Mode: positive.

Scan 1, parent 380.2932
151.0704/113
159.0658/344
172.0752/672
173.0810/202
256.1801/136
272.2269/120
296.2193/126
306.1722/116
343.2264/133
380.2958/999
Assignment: Formula candidates: C19H43NO4P+ (score 0.25, explains 46%). Observed at 495 s.

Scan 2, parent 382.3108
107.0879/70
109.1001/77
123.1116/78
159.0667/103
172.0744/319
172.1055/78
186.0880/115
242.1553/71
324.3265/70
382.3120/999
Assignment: Best ion formula, uncertain: C26H40NO+. Observed at 528 s.

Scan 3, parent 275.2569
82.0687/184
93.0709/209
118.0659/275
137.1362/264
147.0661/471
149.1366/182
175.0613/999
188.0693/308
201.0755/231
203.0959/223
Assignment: Unassigned. Observed at 534 s.

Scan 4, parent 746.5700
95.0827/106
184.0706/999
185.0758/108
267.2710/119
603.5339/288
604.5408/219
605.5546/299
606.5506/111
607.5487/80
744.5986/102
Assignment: Ion formula C41H81NO8P+; adduct and structure open. Observed at 641 s.

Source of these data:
Source given for the study: Pseudomonas aeruginosa group
Acquired on: maXis
Study design: Sputum samples from people with cystic fibrosis, healthy controls and a control group were grown in artificial media mimicking the CF lung at different pH values. The design tests how medium pH affects the metabolome of the resulting cultures. Raw sputum samples are also included.
This injection: setting: pH 7; material: sputum culture in artificial CF medium; health: cystic fibrosis
Data set: WinCF pH Experiments
Keywords: cystic fibrosis
Repository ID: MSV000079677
